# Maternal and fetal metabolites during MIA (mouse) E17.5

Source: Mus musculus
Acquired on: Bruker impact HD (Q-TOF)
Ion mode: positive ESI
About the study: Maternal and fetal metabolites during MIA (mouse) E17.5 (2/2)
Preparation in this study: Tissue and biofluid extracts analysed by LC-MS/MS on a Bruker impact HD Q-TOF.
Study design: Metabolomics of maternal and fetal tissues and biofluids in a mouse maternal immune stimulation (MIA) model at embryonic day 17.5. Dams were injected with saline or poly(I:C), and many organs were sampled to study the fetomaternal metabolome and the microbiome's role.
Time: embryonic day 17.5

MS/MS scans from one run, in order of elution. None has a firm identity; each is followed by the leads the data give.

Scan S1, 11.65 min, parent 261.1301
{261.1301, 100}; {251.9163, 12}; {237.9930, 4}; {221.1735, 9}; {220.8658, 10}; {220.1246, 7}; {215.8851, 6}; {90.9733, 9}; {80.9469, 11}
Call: Likely inorganic or metal-containing ion. This scan alone may not settle the call. Confidence 0.78.

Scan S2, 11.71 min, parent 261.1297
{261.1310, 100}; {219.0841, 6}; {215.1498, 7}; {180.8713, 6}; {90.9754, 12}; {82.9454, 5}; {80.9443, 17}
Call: Likely inorganic or metal-containing ion. Confidence 0.80.

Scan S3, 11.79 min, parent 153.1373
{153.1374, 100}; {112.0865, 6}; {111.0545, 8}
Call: Tentative composition C9H17N2+. This scan alone may not settle the call.

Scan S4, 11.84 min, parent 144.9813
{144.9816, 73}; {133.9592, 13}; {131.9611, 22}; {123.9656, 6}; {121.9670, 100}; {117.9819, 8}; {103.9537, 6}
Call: Likely inorganic or metal-containing ion. Confidence 0.80.

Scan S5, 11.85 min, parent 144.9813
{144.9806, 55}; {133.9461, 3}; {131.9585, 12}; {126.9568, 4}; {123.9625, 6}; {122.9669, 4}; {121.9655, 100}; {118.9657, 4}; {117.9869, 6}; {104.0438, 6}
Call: Likely inorganic or metal-containing ion. Confidence 0.80.

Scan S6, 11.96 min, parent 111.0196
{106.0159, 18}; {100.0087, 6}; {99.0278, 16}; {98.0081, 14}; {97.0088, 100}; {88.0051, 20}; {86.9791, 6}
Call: Tentative composition C2H8O3P+. This scan alone may not settle the call. Some main peaks are unassigned, so the spectrum may be mixed.

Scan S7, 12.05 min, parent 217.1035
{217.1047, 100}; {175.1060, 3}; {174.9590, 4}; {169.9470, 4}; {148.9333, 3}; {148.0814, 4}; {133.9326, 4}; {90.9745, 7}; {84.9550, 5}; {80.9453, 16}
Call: Likely inorganic or metal-containing ion. This scan alone may not settle the call. Confidence 0.78.

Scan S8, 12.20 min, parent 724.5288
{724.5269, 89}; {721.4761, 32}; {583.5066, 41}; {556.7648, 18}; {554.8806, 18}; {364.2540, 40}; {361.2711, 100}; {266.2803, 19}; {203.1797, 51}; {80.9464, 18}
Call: Ion C41H75NO7P+, likely [M+NH4]+ of C41H71O7P; structure open.

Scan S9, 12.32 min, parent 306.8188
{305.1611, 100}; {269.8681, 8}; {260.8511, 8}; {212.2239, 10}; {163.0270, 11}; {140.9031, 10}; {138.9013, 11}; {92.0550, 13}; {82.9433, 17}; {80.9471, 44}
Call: Likely inorganic or metal-containing ion. This scan alone may not settle the call. Confidence 0.59.

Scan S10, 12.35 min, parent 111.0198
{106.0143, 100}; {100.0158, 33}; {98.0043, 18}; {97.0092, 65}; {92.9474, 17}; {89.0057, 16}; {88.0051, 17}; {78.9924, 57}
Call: Tentative composition C2H8O3P+. This scan alone may not settle the call. Some main peaks are unassigned, so the spectrum may be mixed.

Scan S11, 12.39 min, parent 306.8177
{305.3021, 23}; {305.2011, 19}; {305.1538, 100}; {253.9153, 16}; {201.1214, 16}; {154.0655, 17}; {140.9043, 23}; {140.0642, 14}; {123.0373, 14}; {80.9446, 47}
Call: Likely inorganic or metal-containing ion. This scan alone may not settle the call. Confidence 0.69.

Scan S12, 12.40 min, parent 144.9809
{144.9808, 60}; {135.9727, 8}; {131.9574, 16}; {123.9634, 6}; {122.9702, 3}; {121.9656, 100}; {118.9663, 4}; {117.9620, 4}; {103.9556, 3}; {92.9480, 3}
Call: Likely inorganic or metal-containing ion. Confidence 0.80.

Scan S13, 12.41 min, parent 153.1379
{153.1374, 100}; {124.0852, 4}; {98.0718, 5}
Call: Tentative composition C9H17N2+. This scan alone may not settle the call.

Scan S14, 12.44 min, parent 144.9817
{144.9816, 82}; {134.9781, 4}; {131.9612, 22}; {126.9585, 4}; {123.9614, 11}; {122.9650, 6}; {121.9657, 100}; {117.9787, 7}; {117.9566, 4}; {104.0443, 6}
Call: Likely inorganic or metal-containing ion. Confidence 0.80.

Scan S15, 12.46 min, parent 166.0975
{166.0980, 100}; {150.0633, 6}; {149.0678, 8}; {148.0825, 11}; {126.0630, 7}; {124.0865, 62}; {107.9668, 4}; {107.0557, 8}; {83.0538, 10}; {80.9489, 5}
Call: Ion C8H12N3O+, likely [M+H]+ of C8H11N3O; structure open. Confidence 0.83.
Candidates for C8H11N3O [M+H]+, with the chance of each: 12% N-(2,4-diaminophenyl)acetamide, CC(=O)Nc1ccc(N)cc1N | 5% CC(=O)Nc1cc(C)cc(N)n1 (in silico) | 4% CC(=O)Nc1c(N)cccc1N (in silico) | 79% other
Fragment ions: 166.0980 C8H12N3O+ (precursor) | 124.0865 C6H10N3+ (loss of C2H2O)

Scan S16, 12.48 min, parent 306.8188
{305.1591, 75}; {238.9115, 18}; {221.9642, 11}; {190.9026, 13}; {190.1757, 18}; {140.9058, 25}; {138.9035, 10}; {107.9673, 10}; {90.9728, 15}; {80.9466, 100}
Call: Likely inorganic or metal-containing ion. Confidence 0.80.

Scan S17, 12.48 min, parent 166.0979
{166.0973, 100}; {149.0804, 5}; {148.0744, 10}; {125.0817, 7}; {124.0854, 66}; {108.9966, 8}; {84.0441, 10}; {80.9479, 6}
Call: Tentative composition C8H12N3O+. This scan alone may not settle the call.

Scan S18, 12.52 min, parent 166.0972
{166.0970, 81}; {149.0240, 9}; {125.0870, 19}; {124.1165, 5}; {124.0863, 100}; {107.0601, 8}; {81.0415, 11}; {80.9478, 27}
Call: Ion C8H12N3O+, likely [M+H]+ of C8H11N3O; structure open. This scan alone may not settle the call. Confidence 0.83.
Fragment ions: 166.0970 C8H12N3O+ (precursor) | 124.0863 C6H10N3+ (loss of C2H2O) | 107.0601 C6H7N2+ (loss of C2H5NO)

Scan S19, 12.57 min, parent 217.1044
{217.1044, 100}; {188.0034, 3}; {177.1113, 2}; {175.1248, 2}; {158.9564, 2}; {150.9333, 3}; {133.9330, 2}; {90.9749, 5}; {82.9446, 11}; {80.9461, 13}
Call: Likely inorganic or metal-containing ion. Confidence 0.80.

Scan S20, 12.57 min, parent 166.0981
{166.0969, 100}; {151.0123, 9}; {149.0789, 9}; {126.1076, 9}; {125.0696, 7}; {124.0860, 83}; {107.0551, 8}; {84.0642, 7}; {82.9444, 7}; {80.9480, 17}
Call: Ion C8H12N3O+, likely [M+H]+ of C8H11N3O; structure open. This scan alone may not settle the call. Confidence 0.90.
Fragment ions: 166.0969 C8H12N3O+ (precursor) | 125.0696 C6H9N2O+ (loss of C2H3N) | 124.0860 C6H10N3+ (loss of C2H2O)

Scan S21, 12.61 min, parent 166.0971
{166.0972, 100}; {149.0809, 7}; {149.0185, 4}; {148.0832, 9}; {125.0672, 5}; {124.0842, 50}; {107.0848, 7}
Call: Tentative composition C8H12N3O+. This scan alone may not settle the call.

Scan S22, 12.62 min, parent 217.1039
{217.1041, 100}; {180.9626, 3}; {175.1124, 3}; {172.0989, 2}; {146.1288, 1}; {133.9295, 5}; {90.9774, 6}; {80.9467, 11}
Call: Likely inorganic or metal-containing ion. Confidence 0.80.

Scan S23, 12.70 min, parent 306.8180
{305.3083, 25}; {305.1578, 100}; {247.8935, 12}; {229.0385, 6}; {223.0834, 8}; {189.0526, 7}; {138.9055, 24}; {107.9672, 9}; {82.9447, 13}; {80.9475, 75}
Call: Likely inorganic or metal-containing ion. Confidence 0.80.

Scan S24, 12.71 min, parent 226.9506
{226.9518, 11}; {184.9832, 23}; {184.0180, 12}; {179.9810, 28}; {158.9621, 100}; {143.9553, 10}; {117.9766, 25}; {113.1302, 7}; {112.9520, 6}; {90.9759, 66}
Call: Likely inorganic or metal-containing ion. This scan alone may not settle the call. Confidence 0.77.

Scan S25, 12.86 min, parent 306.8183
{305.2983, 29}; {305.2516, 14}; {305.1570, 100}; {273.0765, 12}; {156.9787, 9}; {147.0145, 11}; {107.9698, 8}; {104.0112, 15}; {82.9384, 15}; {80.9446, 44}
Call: Likely inorganic or metal-containing ion. This scan alone may not settle the call. Confidence 0.74.

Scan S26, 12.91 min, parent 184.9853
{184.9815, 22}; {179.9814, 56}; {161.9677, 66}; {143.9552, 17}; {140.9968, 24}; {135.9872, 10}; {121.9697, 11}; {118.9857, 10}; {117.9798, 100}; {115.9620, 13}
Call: Likely inorganic or metal-containing ion. Confidence 0.80.

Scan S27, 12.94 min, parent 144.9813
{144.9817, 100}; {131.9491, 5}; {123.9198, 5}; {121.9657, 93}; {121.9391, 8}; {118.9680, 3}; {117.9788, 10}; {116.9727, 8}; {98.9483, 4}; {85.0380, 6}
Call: Likely inorganic or metal-containing ion. This scan alone may not settle the call. Confidence 0.76.

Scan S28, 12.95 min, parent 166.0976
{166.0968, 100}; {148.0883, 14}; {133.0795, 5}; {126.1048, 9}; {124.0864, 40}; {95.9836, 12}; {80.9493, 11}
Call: Ion C8H12N3O+, likely [M+H]+ of C8H11N3O; structure open. Confidence 0.74.
Candidates for C8H11N3O [M+H]+, with the chance of each: 5% CC(=O)Nc1cc(C)cc(N)n1 (in silico) | 3% CC(=O)Nc1c(N)cccc1N (in silico) | 3% CC(=O)Nc1ccc(C)c(N)n1 (in silico) | 89% other
Fragment ions: 166.0968 C8H12N3O+ (precursor) | 148.0883 C8H10N3+ (loss of H2O) | 124.0864 C6H10N3+ (loss of C2H2O)

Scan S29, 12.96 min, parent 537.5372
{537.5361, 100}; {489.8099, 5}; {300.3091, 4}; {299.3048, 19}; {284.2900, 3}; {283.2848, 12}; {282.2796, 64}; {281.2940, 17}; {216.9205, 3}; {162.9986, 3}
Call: [M+H]+ of C34H68N2O2; a weak lead is N-[2-(hexadecanoylamino)ethyl]hexadecanamide, CCCCCCCCCCCCCCCC(=O)NCCNC(=O)CCCCCCCCCCCCCCC or something close to it. Likely class: Fatty Acyls. This scan alone may not settle the call. Confidence 0.67.
Candidates for C34H68N2O2 [M+H]+, with the chance of each: 67% N-[2-(hexadecanoylamino)ethyl]hexadecanamide, CCCCCCCCCCCCCCCC(=O)NCCNC(=O)CCCCCCCCCCCCCCC | 33% other
Fragment ions: 537.5361 C34H69N2O2+ (precursor) | 299.3048 C18H39N2O+ | 282.2796 C18H36NO+ | 281.2940 C18H37N2+

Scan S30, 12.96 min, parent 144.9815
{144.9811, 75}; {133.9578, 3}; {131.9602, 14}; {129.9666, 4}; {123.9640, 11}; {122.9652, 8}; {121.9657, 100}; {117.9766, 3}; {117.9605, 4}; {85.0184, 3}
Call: Likely inorganic or metal-containing ion. Confidence 0.80.

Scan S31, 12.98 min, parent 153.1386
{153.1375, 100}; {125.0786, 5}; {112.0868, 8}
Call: Tentative composition C9H17N2+. This scan alone may not settle the call.

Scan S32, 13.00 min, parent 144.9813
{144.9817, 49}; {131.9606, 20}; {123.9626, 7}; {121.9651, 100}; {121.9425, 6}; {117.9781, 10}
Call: Likely inorganic or metal-containing ion. Confidence 0.80.

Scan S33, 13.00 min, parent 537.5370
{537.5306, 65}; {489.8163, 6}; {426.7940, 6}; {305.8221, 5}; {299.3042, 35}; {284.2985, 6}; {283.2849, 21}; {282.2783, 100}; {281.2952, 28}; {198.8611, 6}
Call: [M+H]+ of C34H68N2O2; a weak lead is N-[2-(hexadecanoylamino)ethyl]hexadecanamide, CCCCCCCCCCCCCCCC(=O)NCCNC(=O)CCCCCCCCCCCCCCC or something close to it. Likely class: Fatty Acyls. This scan alone may not settle the call. Confidence 0.66.
Candidates for C34H68N2O2 [M+H]+, with the chance of each: 66% N-[2-(hexadecanoylamino)ethyl]hexadecanamide, CCCCCCCCCCCCCCCC(=O)NCCNC(=O)CCCCCCCCCCCCCCC | 34% other
Fragment ions: 537.5306 C34H69N2O2+ (precursor) | 299.3042 C18H39N2O+ | 282.2783 C18H36NO+ | 281.2952 C18H37N2+

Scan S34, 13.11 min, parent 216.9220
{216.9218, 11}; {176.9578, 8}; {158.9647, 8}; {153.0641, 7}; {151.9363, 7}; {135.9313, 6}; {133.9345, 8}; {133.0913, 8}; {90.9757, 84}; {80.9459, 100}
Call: Likely inorganic or metal-containing ion. Confidence 0.80.
